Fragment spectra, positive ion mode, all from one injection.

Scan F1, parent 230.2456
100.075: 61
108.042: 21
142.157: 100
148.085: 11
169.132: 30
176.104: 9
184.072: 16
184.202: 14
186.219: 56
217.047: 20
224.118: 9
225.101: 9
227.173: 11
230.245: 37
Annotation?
Best ion formula, uncertain: C14H32NO+. It comes off at 1.7 min. Energy setting: 16.

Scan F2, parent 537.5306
102.090: 9 <C5H12NO+>
112.894: 4
114.890: 5
116.106: 10 <C6H14NO+>
119.084: 5 <C9H11+>
133.085: 8
147.063: 6
202.178: 7 <C11H24NO2+>
235.057: 7
266.103: 5
281.048: 6
281.292: 13 <C18H37N2+>
282.276: 100 <C18H36NO+>
283.279: 20
Which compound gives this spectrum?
Best ion formula, uncertain: C34H69N2O2+. Estimated probability 0.60. It comes off at 1.7 min. Energy setting: 41.
Possible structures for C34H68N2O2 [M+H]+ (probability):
N-[2-(hexadecanoylamino)ethyl]hexadecanamide, CCCCCCCCCCCCCCCC(=O)NCCNC(=O)CCCCCCCCCCCCCCC (32%)
something else (68%)

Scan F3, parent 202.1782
100.075: 1
102.090: 57 <C5H12NO+>
103.093: 5
123.116: 2
131.115: 1
143.116: 2
146.115: 2
159.046: 1
202.178: 100 <C11H24NO2+ (precursor)>
Identity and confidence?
[M+H]+ of C11H23NO2, probably 4-Hydroxy-1-(2-hydroxyethyl)-2,2,6,6-tetramethylpiperidine, CC1(C)CC(O)CC(C)(C)N1CCO. Likely class: Piperidines. Estimated probability 0.71. It comes off at 1.7 min. Energy setting: 14.
Possible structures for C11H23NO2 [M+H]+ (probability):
4-Hydroxy-1-(2-hydroxyethyl)-2,2,6,6-tetramethylpiperidine, CC1(C)CC(O)CC(C)(C)N1CCO (71%)
1-(2-hydroxyethyl)-2,2,5,6-tetramethylpiperidin-4-ol, CC1C(O)CC(C)(C)N(CCO)C1C (3%)
something else (26%)

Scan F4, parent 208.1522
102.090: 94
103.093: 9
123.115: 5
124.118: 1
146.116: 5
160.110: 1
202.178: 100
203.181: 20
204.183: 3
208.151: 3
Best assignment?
Best ion formula, uncertain: C9H22NO4+. A better scan would help confirm this. Much of the strong signal is not assigned to this ion. It comes off at 1.7 min. Energy setting: 14.

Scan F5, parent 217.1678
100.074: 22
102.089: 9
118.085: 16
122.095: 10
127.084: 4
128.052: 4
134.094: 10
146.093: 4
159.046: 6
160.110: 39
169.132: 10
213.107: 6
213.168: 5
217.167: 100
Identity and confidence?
Best ion formula, uncertain: C14H21N2+. A better scan would help confirm this. It comes off at 1.8 min. Energy setting: 15.

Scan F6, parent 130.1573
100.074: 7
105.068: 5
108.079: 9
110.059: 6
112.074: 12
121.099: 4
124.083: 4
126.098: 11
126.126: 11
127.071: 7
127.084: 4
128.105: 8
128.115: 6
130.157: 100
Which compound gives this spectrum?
Unassigned. It comes off at 1.8 min. Energy setting: 8.

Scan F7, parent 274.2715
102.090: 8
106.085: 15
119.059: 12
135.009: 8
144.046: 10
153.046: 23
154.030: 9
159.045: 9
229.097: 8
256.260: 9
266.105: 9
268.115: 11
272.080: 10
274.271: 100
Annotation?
Best ion formula, uncertain: C16H36NO2+. It comes off at 1.8 min. Energy setting: 19.

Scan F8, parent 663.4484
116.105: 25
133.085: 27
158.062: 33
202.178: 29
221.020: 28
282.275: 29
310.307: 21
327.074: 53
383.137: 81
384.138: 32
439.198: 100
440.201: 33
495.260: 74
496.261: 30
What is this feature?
Ion formula C42H64O4P+; adduct and structure open. It comes off at 1.8 min. Energy setting: 51.

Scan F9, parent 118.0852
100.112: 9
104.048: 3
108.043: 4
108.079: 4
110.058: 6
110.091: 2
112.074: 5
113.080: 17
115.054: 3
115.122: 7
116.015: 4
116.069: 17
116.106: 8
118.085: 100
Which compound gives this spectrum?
Best ion formula, uncertain: C5H12NO2+. It comes off at 1.9 min. Energy setting: 7.

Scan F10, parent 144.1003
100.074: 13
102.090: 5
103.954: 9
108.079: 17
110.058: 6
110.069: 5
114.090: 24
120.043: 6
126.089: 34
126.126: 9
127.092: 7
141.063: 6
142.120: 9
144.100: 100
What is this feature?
Best ion formula, uncertain: C7H14NO2+. It comes off at 1.9 min. Energy setting: 9.

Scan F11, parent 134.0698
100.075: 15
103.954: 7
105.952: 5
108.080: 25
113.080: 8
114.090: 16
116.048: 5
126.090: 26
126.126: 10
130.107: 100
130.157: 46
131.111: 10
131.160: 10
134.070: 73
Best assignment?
No confident match or formula. It comes off at 1.9 min. Energy setting: 8.

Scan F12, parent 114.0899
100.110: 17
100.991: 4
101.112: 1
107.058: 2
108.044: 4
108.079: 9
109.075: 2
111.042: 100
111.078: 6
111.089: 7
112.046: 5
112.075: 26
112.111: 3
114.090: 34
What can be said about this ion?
Best ion formula, uncertain: C6H12NO+. Possibly formed in the source. Much of the strong signal is not assigned to this ion. It comes off at 2.0 min. Energy setting: 7.

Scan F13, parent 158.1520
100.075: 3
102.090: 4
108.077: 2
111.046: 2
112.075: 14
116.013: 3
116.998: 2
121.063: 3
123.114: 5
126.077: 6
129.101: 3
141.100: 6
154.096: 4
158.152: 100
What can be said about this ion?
Best ion formula, uncertain: C9H20NO+. A better scan would help confirm this. The spectrum may be mixed. It comes off at 2.1 min. Energy setting: 10.

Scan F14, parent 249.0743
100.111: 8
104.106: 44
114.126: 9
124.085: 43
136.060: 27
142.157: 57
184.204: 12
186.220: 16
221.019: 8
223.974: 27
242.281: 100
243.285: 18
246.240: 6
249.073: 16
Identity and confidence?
Low-mass fragments fit 124.085 C6H10N3+, 104.106 C5H14NO+, 100.111 C6H14N+. It comes off at 2.2 min. Energy setting: 17.

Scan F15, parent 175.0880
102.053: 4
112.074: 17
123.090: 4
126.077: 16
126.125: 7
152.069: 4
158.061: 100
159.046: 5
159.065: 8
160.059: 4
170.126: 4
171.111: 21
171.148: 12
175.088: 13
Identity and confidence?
Formula candidates: C7H15N2OS+ 0.23. Precursor loses NH3 to 158.061. It comes off at 2.2 min. Energy setting: 12.

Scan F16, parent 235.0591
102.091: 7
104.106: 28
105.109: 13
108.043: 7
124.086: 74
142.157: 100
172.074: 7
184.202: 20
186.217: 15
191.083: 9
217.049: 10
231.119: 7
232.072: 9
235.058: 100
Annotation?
Precursor loses H2O to 217.049. Low-mass fragments fit 102.091 C5H12NO+. It comes off at 2.4 min. Energy setting: 16.

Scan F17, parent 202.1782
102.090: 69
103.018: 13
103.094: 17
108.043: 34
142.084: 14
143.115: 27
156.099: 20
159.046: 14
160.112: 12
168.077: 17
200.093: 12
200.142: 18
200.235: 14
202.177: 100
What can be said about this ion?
Best ion formula, uncertain: C11H24NO2+. It comes off at 2.4 min. Energy setting: 14.

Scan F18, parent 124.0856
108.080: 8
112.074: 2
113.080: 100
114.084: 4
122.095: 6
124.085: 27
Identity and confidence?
No annotation. It comes off at 2.5 min. Energy setting: 7.

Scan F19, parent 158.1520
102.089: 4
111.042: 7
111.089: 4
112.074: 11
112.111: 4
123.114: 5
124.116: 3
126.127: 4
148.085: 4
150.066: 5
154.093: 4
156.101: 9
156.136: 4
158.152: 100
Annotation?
Precursor loses CH4O to 126.127, H2O + NH3 to 123.114, C2H6O to 112.111, C4H8 to 102.089. Low-mass fragments fit 126.127 C8H16N+, 112.111 C7H14N+. It comes off at 2.8 min. Energy setting: 10.

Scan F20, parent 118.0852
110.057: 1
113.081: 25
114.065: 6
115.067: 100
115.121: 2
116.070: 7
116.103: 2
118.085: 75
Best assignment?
Best ion formula, uncertain: C5H12NO2+. Much of the strong signal is not assigned to this ion. It comes off at 2.9 min. Energy setting: 7.

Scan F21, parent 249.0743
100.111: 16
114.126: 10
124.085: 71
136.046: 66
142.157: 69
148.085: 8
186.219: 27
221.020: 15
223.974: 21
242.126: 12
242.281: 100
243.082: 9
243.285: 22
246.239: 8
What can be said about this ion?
Low-mass fragments fit 124.085 C6H10N3+, 100.111 C6H14N+. It comes off at 3.0 min. Energy setting: 17.

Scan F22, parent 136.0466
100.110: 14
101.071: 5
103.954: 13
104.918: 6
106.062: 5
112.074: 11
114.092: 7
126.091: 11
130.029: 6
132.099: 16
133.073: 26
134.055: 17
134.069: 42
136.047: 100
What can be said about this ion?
Unassigned. It comes off at 3.0 min. Energy setting: 8.

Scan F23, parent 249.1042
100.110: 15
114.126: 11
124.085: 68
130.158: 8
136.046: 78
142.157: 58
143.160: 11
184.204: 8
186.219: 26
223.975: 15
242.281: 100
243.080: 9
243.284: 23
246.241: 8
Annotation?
Ion formula C8H14N6NaO2+; adduct and structure open. Another ion of the same compound would help confirm this. Much of the strong signal is not assigned to this ion. It comes off at 3.0 min. Energy setting: 17.

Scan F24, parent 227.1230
114.065: 100 <C4H8N3O+>
115.068: 7
Best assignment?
Ion formula C8H15N6O2+; adduct and structure open. Estimated probability 0.97. It comes off at 3.1 min. Energy setting: 16.

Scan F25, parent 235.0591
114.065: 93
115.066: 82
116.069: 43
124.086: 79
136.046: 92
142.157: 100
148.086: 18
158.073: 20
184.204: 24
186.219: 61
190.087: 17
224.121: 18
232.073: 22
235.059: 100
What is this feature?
Low-mass fragments fit 116.069 C5H10NO2+, 114.065 C4H8N3O+. It comes off at 3.2 min. Energy setting: 16.

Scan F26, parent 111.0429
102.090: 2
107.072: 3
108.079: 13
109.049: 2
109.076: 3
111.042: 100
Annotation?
Best ion formula, uncertain: C6H7O2+. It comes off at 3.2 min. Energy setting: 6.

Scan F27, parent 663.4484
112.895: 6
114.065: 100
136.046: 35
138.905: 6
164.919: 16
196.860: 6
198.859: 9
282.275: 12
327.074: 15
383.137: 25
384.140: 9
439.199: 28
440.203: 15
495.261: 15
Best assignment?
Ion formula C42H64O4P+; adduct and structure open. Much of the strong signal is not assigned to this ion. It comes off at 3.2 min. Energy setting: 51.

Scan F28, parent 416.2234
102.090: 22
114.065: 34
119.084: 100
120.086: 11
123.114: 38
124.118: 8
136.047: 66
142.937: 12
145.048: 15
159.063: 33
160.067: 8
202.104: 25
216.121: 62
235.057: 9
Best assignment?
Low-mass fragments fit 119.084 C9H11+, 114.065 C4H8N3O+. It comes off at 3.3 min. Energy setting: 31.

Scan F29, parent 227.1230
114.065: 100 <C4H8N3O+>
115.068: 6
What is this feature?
Ion formula C8H15N6O2+; adduct and structure open. Estimated probability 0.97. It comes off at 3.3 min. Energy setting: 16.

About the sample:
Organism: Homo sapiens
Mass spectrometer: Agilent 6550 QTOF
Method: HILIC positive mode
Material: follicular fluid
Clinical group: unexplained infertility
Sample: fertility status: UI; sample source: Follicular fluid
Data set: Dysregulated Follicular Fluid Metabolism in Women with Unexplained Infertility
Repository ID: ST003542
